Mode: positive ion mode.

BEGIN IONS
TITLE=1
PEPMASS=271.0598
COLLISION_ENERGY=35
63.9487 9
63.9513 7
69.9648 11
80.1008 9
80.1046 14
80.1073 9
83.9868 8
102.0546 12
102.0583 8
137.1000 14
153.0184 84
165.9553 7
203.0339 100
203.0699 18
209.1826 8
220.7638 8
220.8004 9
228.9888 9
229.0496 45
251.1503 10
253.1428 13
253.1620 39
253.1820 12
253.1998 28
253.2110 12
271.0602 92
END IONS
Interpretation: Ion formula probably C15H11O5+. Confidence 0.71. Eluted at 61.7 min.
Annotated peaks: 153.0184 = C7H5O4+; 203.0339 = C11H7O4+ loss of C4H4O; 229.0496 = C13H9O4+ loss of C2H2O; 271.0602 = precursor

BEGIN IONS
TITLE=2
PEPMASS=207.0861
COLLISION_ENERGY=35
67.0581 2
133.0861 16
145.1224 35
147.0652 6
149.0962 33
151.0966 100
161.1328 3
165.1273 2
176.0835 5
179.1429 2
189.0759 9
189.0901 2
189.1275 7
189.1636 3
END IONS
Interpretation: Ion formula probably C8H15O6+. This spectrum alone may not be enough to confirm it. Confidence 0.81. Eluted at 65.0 min.
Annotated peaks: 133.0861 = C6H13O3+ loss of C2H2O3; 147.0652 = C6H11O4+ loss of C2H4O2; 151.0966 = C6H15O4+ loss of C2O2; 189.0759 = C8H13O5+ loss of H2O

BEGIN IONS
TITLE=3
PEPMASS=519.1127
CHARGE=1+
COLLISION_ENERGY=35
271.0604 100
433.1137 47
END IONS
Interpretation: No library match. Ranked ion formulas (unconfirmed): C24H23O13+, score 0.90; C22H24NaO13+, score 0.08. Top candidate: [M+H]+ of C24H22O13. Under C24H23O13+: peaks explained: 433.1137 C21H21O10+, 271.0604 C15H11O5+. Neutral losses: C3H2O3 to 433.1137. Eluted at 63.0 min.

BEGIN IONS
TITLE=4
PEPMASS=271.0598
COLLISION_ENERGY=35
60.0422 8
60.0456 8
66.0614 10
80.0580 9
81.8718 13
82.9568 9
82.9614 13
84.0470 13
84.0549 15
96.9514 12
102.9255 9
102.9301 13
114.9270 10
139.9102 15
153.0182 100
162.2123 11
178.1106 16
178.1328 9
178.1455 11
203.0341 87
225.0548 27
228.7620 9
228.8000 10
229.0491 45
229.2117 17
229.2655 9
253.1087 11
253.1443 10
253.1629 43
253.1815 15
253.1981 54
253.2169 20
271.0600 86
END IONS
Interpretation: Ion formula C15H11O5+; adduct and structure open. Eluted at 66.9 min.

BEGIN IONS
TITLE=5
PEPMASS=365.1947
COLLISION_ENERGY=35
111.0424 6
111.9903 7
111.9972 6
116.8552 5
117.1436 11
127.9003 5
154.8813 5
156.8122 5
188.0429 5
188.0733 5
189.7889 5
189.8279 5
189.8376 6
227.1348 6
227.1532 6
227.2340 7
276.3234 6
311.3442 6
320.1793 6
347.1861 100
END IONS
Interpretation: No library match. Ranked ion formulas (unconfirmed): C20H29O6+, score 0.37. Eluted at 65.2 min.

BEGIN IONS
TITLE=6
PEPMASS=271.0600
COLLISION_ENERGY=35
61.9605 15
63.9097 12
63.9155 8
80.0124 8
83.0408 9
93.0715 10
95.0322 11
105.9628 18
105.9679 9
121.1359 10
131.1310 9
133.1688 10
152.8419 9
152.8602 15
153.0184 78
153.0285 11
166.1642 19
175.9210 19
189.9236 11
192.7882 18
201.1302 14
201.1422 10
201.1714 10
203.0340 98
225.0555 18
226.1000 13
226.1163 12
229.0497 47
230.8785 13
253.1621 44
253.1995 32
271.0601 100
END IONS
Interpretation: Ion formula probably C15H11O5+. Eluted at 62.7 min.

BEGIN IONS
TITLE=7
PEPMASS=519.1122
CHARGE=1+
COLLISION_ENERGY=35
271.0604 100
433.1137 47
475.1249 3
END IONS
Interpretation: Tentatively O=C(O)CC(=O)OCC1OC(Oc2cc(O)c3c(=O)cc(-c4ccc(O)cc4)oc3c2)C(O)C(O)C1O or a related isomer (C24H22O13, [M+H]+). Confidence 0.57. Eluted at 62.3 min.
Annotated peaks: 271.0604 = C15H11O5+; 433.1137 = C21H21O10+ loss of C3H2O3

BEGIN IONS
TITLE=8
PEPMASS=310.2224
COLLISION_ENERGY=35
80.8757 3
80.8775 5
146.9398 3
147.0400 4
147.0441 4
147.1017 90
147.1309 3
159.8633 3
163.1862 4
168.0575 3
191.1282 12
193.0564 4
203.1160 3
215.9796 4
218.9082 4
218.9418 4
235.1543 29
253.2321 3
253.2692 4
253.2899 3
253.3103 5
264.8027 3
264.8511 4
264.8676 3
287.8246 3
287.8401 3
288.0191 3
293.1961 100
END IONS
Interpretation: Ion formula probably C14H32NO6+. Confidence 0.60. Eluted at 55.5 min.
Annotated peaks: 147.1017 = C7H15O3+; 191.1282 = C9H19O4+; 235.1543 = C11H23O5+ loss of C3H9NO; 293.1961 = C14H29O6+ loss of NH3

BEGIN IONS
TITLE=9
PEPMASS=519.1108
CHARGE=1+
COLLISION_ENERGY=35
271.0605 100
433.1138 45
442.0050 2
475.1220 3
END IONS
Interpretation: Tentatively O=C(O)CC(=O)OCC1OC(Oc2cc(O)c3c(=O)cc(-c4ccc(O)cc4)oc3c2)C(O)C(O)C1O or a related isomer (C24H22O13, [M+H]+). Confidence 0.57. Eluted at 64.9 min.
Annotated peaks: 271.0605 = C15H11O5+; 433.1138 = C21H21O10+ loss of C3H2O3

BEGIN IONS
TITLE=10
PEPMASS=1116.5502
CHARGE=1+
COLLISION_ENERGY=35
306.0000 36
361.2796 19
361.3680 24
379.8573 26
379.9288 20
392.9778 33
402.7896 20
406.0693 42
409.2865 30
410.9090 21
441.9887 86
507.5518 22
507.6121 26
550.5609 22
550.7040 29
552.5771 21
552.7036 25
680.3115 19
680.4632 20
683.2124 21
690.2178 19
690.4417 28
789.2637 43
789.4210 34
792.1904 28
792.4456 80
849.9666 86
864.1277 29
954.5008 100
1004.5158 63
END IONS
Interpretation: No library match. Formula: undetermined. Neutral losses: C6H10O5 to 954.5008, C12H20O10 to 792.4456. Eluted at 64.7 min.

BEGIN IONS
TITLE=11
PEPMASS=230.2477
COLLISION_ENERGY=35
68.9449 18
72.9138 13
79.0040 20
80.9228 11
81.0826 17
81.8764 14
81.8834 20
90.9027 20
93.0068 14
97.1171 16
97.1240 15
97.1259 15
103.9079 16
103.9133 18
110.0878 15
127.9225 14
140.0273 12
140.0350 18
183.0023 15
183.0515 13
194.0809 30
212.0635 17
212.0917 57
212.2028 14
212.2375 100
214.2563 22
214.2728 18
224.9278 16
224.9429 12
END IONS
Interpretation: Ion formula C14H32NO+; adduct and structure open. Some main peaks are unassigned, so the spectrum may be mixed. Eluted at 61.8 min.

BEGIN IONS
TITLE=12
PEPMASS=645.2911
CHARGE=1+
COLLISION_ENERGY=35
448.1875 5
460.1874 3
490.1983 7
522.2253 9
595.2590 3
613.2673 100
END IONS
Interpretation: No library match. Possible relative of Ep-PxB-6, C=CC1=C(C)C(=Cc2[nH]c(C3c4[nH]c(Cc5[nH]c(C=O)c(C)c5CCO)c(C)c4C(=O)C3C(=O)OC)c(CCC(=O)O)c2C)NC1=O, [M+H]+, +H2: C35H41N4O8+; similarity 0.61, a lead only. Formula: undetermined. Neutral losses: CH4O to 613.2673. Eluted at 60.6 min.

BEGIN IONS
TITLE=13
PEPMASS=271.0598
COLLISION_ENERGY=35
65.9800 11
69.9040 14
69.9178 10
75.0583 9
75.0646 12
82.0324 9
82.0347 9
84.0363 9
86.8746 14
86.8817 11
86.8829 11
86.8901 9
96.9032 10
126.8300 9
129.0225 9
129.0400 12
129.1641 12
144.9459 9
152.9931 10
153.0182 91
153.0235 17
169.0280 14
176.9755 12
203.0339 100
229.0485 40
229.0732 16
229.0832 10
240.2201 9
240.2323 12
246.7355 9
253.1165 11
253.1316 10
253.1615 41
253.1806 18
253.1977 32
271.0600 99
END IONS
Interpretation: Ion formula probably C15H11O5+. May be an in-source fragment. Eluted at 64.9 min.

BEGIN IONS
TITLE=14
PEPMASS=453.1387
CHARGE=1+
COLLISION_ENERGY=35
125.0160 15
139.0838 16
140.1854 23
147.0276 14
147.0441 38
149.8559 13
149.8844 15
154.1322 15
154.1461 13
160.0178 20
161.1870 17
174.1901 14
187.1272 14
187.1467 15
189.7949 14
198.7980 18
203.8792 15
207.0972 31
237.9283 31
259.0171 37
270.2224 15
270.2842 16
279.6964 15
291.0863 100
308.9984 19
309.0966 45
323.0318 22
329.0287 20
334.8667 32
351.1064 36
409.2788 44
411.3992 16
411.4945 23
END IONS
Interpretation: Ion formula C21H25O11+; adduct and structure open. Some main peaks are unassigned, so the spectrum may be mixed. Eluted at 59.7 min.

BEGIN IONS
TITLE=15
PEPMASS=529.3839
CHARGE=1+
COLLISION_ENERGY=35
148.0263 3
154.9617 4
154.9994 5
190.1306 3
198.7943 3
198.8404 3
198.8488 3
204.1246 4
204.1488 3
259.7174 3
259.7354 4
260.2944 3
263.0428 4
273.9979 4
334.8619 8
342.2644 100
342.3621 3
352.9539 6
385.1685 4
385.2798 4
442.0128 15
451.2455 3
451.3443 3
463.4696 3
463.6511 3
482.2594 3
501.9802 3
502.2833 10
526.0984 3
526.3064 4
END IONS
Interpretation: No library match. Ranked ion formulas (unconfirmed): C28H53N2O7+, score 0.09. Eluted at 61.9 min.

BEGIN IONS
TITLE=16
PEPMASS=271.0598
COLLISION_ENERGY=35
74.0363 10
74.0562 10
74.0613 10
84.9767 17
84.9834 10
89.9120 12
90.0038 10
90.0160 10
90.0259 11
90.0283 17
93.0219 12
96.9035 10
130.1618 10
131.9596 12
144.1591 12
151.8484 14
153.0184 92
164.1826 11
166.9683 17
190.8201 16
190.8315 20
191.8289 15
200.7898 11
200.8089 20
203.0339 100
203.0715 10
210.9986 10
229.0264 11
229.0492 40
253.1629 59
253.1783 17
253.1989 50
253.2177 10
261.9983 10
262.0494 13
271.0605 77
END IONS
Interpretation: Ion formula probably C15H11O5+. Some main peaks are unassigned, so the spectrum may be mixed. Eluted at 66.0 min.

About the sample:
Listed for the study as a whole: Petroselinum crispum, blank sample
MS platform: LTQ-FT (Thermo Fisher Scientific)
Sample: treatment: greenhouse grown; cultivar: Paramount; organism: Petroselinum crispum; tissue: shoot
Project: LC-MS analysis of parsley
